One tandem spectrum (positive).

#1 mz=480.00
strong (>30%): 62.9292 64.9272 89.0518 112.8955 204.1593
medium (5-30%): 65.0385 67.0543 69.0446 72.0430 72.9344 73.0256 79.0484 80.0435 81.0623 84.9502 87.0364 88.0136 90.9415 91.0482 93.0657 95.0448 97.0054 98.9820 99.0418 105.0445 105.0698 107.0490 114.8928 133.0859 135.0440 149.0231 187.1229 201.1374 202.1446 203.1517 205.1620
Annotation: Likely inorganic or metal-containing ion. A better scan would help confirm this. It comes off at 532 s.

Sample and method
Run type: blank
Method: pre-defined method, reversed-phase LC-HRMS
Keywords: Network
